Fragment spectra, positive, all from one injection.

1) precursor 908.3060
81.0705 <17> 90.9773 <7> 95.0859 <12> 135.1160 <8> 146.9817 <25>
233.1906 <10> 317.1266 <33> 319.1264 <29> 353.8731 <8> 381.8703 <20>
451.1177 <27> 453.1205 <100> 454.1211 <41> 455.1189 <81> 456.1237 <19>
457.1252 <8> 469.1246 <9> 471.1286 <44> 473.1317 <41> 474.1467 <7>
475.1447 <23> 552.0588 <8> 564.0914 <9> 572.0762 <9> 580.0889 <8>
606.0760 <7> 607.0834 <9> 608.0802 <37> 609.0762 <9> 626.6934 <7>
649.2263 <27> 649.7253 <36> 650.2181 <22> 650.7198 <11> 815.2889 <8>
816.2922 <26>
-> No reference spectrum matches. Formula: undetermined. By mass alone: 95.0859 C7H11+, 81.0705 C6H9+. It comes off at 3239 s.

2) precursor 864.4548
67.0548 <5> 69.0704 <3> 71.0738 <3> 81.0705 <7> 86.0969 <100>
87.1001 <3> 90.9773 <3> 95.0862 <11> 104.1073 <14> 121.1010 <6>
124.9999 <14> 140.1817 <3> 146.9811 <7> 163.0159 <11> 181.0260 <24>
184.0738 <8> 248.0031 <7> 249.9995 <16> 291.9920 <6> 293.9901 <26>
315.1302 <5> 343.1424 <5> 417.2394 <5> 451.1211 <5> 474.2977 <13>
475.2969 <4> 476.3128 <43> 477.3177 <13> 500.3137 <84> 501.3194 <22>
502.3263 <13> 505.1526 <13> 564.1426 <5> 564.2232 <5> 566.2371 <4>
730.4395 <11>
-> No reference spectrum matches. Formula: undetermined. By mass alone: 121.1010 C9H13+, 104.1073 C5H14NO+, 95.0862 C7H11+, 86.0969 C5H12N+, 81.0705 C6H9+, 67.0548 C5H7+. It comes off at 3241 s.

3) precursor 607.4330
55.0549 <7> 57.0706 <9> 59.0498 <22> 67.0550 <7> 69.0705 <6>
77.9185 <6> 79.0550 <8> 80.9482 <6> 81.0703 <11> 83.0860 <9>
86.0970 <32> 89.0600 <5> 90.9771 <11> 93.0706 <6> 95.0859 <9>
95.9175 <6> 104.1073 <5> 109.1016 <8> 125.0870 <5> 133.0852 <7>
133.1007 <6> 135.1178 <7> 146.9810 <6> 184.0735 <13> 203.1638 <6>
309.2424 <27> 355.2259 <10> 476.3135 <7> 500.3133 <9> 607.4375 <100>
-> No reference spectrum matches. Formula: undetermined. By mass alone: 109.1016 C8H13+, 104.1073 C5H14NO+, 95.0859 C7H11+, 93.0706 C7H9+, 89.0600 C4H9O2+, 86.0970 C5H12N+, 83.0860 C6H11+, 81.0703 C6H9+, 79.0550 C6H7+, 69.0705 C5H9+, 59.0498 C3H7O+, 57.0706 C4H9+, 55.0549 C4H7+. It comes off at 3282 s.

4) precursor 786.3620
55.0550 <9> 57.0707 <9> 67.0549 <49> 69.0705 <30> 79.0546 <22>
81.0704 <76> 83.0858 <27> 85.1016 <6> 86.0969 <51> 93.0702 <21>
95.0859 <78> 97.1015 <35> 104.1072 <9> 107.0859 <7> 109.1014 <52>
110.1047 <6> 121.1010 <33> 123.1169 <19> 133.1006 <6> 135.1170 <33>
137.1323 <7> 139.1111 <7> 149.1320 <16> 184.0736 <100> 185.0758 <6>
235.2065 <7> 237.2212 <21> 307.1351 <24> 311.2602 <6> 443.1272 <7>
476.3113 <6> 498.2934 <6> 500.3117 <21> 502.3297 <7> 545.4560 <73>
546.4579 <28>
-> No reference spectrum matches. Formula: undetermined. By mass alone: 137.1323 C10H17+, 135.1170 C10H15+, 123.1169 C9H15+, 121.1010 C9H13+, 109.1014 C8H13+, 107.0859 C8H11+, 104.1072 C5H14NO+, 97.1015 C7H13+, 95.0859 C7H11+, 93.0702 C7H9+, 86.0969 C5H12N+, 85.1016 C6H13+, 83.0858 C6H11+, 81.0704 C6H9+, 79.0546 C6H7+, 69.0705 C5H9+, 67.0549 C5H7+, 55.0550 C4H7+. It comes off at 3213 s.

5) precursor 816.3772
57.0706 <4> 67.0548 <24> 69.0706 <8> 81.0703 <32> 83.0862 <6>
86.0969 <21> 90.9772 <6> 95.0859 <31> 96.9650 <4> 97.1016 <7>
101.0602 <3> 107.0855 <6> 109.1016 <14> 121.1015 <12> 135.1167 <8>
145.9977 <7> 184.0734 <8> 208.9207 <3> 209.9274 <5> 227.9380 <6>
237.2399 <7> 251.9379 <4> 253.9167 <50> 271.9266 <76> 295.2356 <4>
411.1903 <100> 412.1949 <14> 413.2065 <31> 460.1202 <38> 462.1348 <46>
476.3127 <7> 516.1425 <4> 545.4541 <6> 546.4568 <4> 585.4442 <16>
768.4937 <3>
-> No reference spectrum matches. Formula: undetermined. By mass alone: 135.1167 C10H15+, 121.1015 C9H13+, 109.1016 C8H13+, 107.0855 C8H11+, 97.1016 C7H13+, 95.0859 C7H11+, 86.0969 C5H12N+, 83.0862 C6H11+, 81.0703 C6H9+, 69.0706 C5H9+, 67.0548 C5H7+. It comes off at 3212 s.

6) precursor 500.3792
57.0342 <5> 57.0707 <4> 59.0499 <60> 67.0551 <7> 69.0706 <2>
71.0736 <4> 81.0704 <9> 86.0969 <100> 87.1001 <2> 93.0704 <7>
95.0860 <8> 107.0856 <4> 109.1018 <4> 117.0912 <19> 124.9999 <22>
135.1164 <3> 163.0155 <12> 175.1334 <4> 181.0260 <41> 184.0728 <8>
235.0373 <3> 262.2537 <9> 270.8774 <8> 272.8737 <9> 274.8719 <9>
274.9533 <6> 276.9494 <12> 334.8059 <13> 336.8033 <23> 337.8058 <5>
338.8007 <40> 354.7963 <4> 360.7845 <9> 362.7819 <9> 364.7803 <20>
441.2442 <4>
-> Best ion formula, uncertain: C24H54NO9+. It comes off at 3218 s.

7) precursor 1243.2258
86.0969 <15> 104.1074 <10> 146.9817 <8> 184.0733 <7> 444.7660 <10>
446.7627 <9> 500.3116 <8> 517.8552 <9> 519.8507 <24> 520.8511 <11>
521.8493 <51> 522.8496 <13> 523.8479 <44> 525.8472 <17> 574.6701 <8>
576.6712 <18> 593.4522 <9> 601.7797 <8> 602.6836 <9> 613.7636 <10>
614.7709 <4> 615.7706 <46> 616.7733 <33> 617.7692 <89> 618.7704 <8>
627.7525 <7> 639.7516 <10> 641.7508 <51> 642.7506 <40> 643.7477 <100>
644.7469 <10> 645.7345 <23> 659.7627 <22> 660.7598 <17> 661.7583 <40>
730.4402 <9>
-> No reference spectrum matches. Formula: undetermined. By mass alone: 104.1074 C5H14NO+, 86.0969 C5H12N+. It comes off at 3275 s.

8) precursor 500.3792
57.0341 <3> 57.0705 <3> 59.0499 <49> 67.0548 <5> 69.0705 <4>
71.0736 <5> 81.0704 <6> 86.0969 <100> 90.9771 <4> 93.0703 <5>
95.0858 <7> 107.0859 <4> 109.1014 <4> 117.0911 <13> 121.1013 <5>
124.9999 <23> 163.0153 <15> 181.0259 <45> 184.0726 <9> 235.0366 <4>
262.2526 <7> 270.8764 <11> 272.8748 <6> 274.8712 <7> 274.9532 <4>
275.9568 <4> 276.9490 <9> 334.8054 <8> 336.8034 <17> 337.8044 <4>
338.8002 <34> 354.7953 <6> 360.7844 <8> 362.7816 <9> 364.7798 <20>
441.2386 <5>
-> Best ion formula, uncertain: C24H54NO9+. It comes off at 3243 s.

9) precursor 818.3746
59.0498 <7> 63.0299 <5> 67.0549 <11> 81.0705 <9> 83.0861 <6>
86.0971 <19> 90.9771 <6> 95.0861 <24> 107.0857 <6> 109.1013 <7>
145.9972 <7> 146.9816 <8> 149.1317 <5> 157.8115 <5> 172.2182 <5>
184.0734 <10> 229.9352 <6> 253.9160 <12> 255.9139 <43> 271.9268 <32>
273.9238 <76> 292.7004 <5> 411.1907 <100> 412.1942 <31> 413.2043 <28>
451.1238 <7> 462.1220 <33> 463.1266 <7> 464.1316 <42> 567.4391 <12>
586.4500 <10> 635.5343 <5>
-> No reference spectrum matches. Formula: undetermined. By mass alone: 109.1013 C8H13+, 107.0857 C8H11+, 95.0861 C7H11+, 86.0971 C5H12N+, 83.0861 C6H11+, 81.0705 C6H9+, 67.0549 C5H7+, 59.0498 C3H7O+. It comes off at 3155 s.

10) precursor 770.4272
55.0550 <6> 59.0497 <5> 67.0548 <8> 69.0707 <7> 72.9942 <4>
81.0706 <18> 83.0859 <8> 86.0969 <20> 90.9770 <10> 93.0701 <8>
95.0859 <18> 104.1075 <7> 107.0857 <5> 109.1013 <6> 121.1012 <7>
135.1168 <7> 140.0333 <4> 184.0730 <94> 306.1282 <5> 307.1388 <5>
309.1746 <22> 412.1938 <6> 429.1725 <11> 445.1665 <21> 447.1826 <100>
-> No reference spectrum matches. Formula: undetermined. By mass alone: 135.1168 C10H15+, 121.1012 C9H13+, 109.1013 C8H13+, 107.0857 C8H11+, 104.1075 C5H14NO+, 95.0859 C7H11+, 93.0701 C7H9+, 86.0969 C5H12N+, 83.0859 C6H11+, 81.0706 C6H9+, 67.0548 C5H7+, 59.0497 C3H7O+, 55.0550 C4H7+. It comes off at 3219 s.

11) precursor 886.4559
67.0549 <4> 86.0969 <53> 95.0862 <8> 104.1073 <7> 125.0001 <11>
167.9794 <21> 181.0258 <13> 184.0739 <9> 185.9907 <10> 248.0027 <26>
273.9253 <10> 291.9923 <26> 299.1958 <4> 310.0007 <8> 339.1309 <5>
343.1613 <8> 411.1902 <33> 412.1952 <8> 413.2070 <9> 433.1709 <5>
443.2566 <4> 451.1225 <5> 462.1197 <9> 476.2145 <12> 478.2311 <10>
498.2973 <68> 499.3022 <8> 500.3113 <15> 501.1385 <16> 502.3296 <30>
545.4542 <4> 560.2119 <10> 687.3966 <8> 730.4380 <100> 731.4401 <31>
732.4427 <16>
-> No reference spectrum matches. Formula: undetermined. By mass alone: 104.1073 C5H14NO+, 95.0862 C7H11+, 86.0969 C5H12N+. It comes off at 3184 s.

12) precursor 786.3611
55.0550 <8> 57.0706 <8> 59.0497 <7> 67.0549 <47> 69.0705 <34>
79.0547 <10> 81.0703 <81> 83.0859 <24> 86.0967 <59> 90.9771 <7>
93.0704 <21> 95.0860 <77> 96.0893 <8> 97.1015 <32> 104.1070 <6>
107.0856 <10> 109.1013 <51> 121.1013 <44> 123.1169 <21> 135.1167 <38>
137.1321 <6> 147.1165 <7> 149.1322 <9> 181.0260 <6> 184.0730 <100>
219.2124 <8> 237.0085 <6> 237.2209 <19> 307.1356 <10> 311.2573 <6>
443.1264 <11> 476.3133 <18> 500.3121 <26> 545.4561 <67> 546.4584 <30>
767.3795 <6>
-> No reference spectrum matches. Formula: undetermined. By mass alone: 135.1167 C10H15+, 123.1169 C9H15+, 121.1013 C9H13+, 109.1013 C8H13+, 107.0856 C8H11+, 104.1070 C5H14NO+, 97.1015 C7H13+, 95.0860 C7H11+, 93.0704 C7H9+, 86.0967 C5H12N+, 83.0859 C6H11+, 81.0703 C6H9+, 79.0547 C6H7+, 69.0705 C5H9+, 67.0549 C5H7+, 59.0497 C3H7O+, 57.0706 C4H9+. It comes off at 3254 s.

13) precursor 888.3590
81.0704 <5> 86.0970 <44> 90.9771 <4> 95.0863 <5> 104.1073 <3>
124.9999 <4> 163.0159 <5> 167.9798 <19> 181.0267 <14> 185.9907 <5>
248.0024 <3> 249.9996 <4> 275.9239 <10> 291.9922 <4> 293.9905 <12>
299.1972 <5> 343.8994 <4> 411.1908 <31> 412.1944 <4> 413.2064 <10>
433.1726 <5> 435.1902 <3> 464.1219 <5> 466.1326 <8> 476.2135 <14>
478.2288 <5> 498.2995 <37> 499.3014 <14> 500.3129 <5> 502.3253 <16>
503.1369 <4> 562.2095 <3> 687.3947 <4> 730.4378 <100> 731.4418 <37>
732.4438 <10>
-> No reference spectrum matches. Formula: undetermined. By mass alone: 86.0970 C5H12N+, 81.0704 C6H9+. It comes off at 3204 s.

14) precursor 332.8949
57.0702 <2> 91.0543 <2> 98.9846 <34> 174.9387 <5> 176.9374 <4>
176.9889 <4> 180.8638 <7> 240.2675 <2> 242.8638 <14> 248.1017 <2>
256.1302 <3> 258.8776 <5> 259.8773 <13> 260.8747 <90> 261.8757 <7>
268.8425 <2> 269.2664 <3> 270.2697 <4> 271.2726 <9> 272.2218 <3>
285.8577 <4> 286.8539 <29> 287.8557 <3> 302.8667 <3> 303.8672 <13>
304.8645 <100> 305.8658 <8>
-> Reads as inorganic or metal-containing ion. It comes off at 3202 s.

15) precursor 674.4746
55.0550 <9>[C4H7+] 57.0342 <7>[C3H5O+] 57.0706 <21>[C4H9+] 59.0499 <94>[C3H7O+] 67.0548 <21>[C5H7+]
69.0703 <23>[C5H9+] 71.0860 <7>[C5H11+] 81.0703 <34>[C6H9+] 83.0859 <37>[C6H11+] 85.1015 <9>[C6H13+]
86.0969 <11>[C5H12N+] 89.0601 <13> 90.9768 <19> 95.0859 <23>[C7H11+] 97.1013 <12>[C7H13+]
104.1072 <7>[C5H14NO+] 109.1014 <29>[C8H13+] 109.1082 <5> 111.1170 <10>[C8H15+] 115.0758 <7>[C6H11O2+]
117.0915 <21>[C6H13O2+] 121.1012 <30>[C9H13+] 123.1170 <11>[C9H15+] 135.1164 <25>[C10H15+] 148.9982 <5>
149.1325 <5>[C11H17+] 184.0732 <62>[C5H15NO4P+] 219.2079 <6> 223.2051 <6> 237.2214 <7>[C16H29O+]
280.2630 <8> 533.4550 <100> 534.4609 <8> 591.8030 <5>
-> Ion formula C36H69NO8P+; adduct and structure open. It comes off at 3290 s.

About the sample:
Sample origin: Bathymodiolus childressi
Mass spectrometer: Q Exactive
Preparation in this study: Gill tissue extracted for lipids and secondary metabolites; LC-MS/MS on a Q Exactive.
Sample metadata: material: gill tissue
Title: Bathymodiolus comp
Accession: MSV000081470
